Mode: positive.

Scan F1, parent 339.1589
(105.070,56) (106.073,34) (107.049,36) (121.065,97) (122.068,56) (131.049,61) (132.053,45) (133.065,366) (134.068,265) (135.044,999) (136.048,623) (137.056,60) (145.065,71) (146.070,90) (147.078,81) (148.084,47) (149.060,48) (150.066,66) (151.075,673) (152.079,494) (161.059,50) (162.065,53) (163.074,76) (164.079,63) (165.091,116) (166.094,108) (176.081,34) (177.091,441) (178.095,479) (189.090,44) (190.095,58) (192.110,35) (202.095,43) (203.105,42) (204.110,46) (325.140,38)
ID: Tentative composition C21H23O4+. Another ion of the same compound would help confirm this. Confidence 0.87. Elutes at 479 s.
Fragment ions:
105.070 = C8H9+
121.065 = C8H9O+
131.049 = C9H7O+
133.065 = C9H9O+
135.044 = C8H7O2+
145.065 = C10H9O+
149.060 = C9H9O2+
151.075 = C9H11O2+
161.059 = C10H9O2+
163.074 = C10H11O2+
165.091 = C10H13O2+
177.091 = C11H13O2+
189.090 = C12H13O2+

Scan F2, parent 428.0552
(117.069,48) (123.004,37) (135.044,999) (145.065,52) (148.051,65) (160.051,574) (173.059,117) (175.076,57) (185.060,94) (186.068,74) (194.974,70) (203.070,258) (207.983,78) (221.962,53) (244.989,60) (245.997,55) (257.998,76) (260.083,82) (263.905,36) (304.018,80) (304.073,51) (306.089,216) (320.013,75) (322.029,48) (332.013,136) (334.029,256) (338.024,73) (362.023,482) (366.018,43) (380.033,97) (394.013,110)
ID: Candidate ion formulas, none certain: C18H19ClNO7S+ 0.15. Elutes at 562 s.

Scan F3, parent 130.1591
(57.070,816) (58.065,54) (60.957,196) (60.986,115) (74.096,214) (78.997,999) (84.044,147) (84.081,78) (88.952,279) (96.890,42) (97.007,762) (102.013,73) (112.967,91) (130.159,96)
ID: Tentative composition C8H20N+. Much of the strong signal is not assigned to this ion. Elutes at 492 s.

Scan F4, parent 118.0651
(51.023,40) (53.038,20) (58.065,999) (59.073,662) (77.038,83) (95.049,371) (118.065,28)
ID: The ion is C8H8N+. Elutes at 517 s.

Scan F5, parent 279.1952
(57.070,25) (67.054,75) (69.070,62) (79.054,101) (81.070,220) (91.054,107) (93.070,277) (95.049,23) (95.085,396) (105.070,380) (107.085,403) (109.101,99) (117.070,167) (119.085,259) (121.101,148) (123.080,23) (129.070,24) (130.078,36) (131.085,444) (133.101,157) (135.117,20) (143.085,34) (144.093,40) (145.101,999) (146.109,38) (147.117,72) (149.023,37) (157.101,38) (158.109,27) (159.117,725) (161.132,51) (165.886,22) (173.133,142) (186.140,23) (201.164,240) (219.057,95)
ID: Tentative composition C17H27O3+. Confidence 0.63. Elutes at 494 s.
Fragment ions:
67.054 = C5H7+
69.070 = C5H9+
79.054 = C6H7+
81.070 = C6H9+
91.054 = C7H7+
93.070 = C7H9+
95.085 = C7H11+
105.070 = C8H9+
107.085 = C8H11+
109.101 = C8H13+
117.070 = C9H9+
119.085 = C9H11+
121.101 = C9H13+
131.085 = C10H11+
133.101 = C10H13+
145.101 = C11H13+
147.117 = C11H15+
159.117 = C12H15+
161.132 = C12H17+
173.133 = C13H17+
201.164 = C15H21+

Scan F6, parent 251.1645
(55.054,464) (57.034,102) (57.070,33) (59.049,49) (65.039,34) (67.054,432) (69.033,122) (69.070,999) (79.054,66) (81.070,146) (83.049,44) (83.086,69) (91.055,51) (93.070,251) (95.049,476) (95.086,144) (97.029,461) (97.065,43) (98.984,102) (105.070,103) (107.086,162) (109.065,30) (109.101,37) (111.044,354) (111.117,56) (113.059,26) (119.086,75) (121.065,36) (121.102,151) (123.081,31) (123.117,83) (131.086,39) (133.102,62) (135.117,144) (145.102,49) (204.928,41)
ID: C15H23O3+; most likely C15H22O3 as [M+H]+. No structure assigned. Confidence 0.90. Elutes at 577 s.
Fragment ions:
55.054 = C4H7+
57.034 = C3H5O+
59.049 = C3H7O+
67.054 = C5H7+
69.033 = C4H5O+
69.070 = C5H9+
79.054 = C6H7+
81.070 = C6H9+
83.049 = C5H7O+
83.086 = C6H11+
91.055 = C7H7+
93.070 = C7H9+
95.049 = C6H7O+
95.086 = C7H11+
97.029 = C5H5O2+
97.065 = C6H9O+
105.070 = C8H9+
107.086 = C8H11+
111.044 = C6H7O2+
111.117 = C8H15+
119.086 = C9H11+
121.102 = C9H13+
123.117 = C9H15+
133.102 = C10H13+
135.117 = C10H15+

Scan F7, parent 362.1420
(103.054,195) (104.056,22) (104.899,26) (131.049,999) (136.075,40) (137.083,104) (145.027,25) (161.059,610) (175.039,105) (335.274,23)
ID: Candidate ion formulas, none certain: C19H24NO4S+ 0.58; C13H25NNaO9+ 0.42. Top candidate: [M+H]+ of C19H23NO4S. Assuming C19H24NO4S+: peaks explained: 175.039 C10H7O3+, 161.059 C10H9O2+, 136.075 C8H10NO+, 131.049 C9H7O+, 103.054 C8H7+. Elutes at 507 s.

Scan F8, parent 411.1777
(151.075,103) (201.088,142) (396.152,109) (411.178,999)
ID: Tentative composition C22H28NaO6+. Confidence 0.82. Elutes at 480 s.
Candidates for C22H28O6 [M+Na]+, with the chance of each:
COc1ccc(C2c3cc(OC)c(OC)cc3CC(CO)C2CO)cc1OC (35%)
other (65%)
Fragment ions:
151.075 = C9H11O2+
201.088 = C11H14NaO2+
396.152 = C21H25NaO6+•
411.178 = C22H28NaO6+ (precursor)

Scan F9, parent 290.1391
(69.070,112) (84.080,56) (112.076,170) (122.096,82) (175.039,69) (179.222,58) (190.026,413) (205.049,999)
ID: [M+H]+ of C16H19NO4; best candidate, uncertain: COc1cc2c(cc1C=CC(=O)N1CCCCC1)OCO2. Confidence 0.69. Elutes at 533 s.
Candidates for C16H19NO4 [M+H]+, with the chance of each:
COc1cc2c(cc1C=CC(=O)N1CCCCC1)OCO2 (69%)
COc1cc(C=CC(=O)N2CCCCC2)cc2c1OCO2 (4%)
other (27%)
Fragment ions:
69.070 = C5H9+
84.080 = C5H10N+
112.076 = C6H10NO+
122.096 = C8H12N+
175.039 = C10H7O3+
190.026 = C10H6O4+•
205.049 = C11H9O4+

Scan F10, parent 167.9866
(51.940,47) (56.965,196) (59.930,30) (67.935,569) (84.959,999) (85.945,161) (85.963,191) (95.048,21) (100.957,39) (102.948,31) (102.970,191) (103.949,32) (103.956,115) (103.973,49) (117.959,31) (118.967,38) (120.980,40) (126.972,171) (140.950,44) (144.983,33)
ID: Likely inorganic or metal-containing ion. Confidence 0.80. Elutes at 658 s.

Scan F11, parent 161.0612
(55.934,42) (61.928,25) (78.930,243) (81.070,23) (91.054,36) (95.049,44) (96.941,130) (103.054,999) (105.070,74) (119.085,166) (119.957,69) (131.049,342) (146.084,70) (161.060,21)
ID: Fragments with one fitting formula: 105.070 C8H9+, 103.054 C8H7+. Elutes at 558 s.

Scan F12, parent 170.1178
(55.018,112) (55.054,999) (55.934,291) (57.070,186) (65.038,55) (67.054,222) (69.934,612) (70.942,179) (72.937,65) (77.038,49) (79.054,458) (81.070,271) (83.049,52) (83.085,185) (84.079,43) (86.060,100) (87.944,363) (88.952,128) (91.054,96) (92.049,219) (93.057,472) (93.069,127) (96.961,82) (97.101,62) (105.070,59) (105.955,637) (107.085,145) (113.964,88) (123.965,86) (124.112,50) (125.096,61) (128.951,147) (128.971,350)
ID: C9H16NO2+; most likely C9H15NO2 as [M+H]+. No structure assigned. Confidence 0.75. Elutes at 477 s.
Fragment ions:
55.018 = C3H3O+
55.054 = C4H7+
57.070 = C4H9+
65.038 = C5H5+
67.054 = C5H7+
77.038 = C6H5+
79.054 = C6H7+
81.070 = C6H9+
83.049 = C5H7O+
83.085 = C6H11+
86.060 = C4H8NO+
91.054 = C7H7+
92.049 = C6H6N+
93.057 = C6H7N+•
93.069 = C7H9+
97.101 = C7H13+
105.070 = C8H9+
107.085 = C8H11+
124.112 = C8H14N+
125.096 = C8H13O+

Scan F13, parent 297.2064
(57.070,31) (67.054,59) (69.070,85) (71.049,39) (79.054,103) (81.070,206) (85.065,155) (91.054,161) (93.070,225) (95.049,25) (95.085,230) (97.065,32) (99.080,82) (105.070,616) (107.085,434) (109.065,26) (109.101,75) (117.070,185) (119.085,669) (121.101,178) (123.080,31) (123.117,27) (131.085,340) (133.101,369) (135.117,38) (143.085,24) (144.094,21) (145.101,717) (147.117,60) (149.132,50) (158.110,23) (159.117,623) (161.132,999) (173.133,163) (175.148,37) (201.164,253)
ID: Tentative composition C17H29O4+. Confidence 0.69. Elutes at 530 s.
Fragment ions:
67.054 = C5H7+
69.070 = C5H9+
79.054 = C6H7+
81.070 = C6H9+
85.065 = C5H9O+
91.054 = C7H7+
93.070 = C7H9+
95.085 = C7H11+
99.080 = C6H11O+
105.070 = C8H9+
107.085 = C8H11+
109.101 = C8H13+
117.070 = C9H9+
119.085 = C9H11+
121.101 = C9H13+
131.085 = C10H11+
133.101 = C10H13+
145.101 = C11H13+
147.117 = C11H15+
149.132 = C11H17+
159.117 = C12H15+
161.132 = C12H17+
201.164 = C15H21+

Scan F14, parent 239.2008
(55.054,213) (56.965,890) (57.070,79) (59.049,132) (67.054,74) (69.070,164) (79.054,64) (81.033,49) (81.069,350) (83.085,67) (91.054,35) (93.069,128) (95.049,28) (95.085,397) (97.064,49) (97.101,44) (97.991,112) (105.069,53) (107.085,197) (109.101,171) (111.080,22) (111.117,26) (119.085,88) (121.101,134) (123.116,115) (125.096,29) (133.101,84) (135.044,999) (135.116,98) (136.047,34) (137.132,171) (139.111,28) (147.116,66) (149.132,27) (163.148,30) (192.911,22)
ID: C15H27O2+; most likely C15H26O2 as [M+H]+. No structure assigned. Confidence 0.78. Elutes at 556 s.
Fragment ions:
55.054 = C4H7+
57.070 = C4H9+
59.049 = C3H7O+
67.054 = C5H7+
69.070 = C5H9+
79.054 = C6H7+
81.033 = C5H5O+
81.069 = C6H9+
83.085 = C6H11+
93.069 = C7H9+
95.085 = C7H11+
97.064 = C6H9O+
97.101 = C7H13+
105.069 = C8H9+
107.085 = C8H11+
109.101 = C8H13+
119.085 = C9H11+
121.101 = C9H13+
123.116 = C9H15+
135.116 = C10H15+
137.132 = C10H17+

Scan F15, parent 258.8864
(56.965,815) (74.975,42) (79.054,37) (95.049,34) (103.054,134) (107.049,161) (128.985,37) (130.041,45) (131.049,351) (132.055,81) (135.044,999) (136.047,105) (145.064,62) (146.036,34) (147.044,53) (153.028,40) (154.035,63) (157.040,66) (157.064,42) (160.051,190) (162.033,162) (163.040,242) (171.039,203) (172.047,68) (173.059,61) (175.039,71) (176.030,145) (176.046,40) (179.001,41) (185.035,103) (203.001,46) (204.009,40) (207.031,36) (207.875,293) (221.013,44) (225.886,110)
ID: Likely inorganic or metal-containing ion. This scan alone may not settle the call. Confidence 0.78. Elutes at 605 s.

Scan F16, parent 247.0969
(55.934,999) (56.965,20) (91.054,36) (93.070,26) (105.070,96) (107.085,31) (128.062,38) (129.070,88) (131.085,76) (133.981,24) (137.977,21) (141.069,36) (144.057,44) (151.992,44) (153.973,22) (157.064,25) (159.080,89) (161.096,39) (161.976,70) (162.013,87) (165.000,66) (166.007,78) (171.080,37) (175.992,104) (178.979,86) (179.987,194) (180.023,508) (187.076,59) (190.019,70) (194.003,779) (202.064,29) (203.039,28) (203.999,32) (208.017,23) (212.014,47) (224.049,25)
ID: Tentative composition C14H15O4+. Much of the strong signal is not assigned to this ion. Elutes at 547 s.

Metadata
Organism or sample type: Piper nigrum
Study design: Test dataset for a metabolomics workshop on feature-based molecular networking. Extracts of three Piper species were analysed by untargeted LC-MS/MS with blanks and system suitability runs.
Method: Orbitrap ID-X, LC-MS/MS
Dataset: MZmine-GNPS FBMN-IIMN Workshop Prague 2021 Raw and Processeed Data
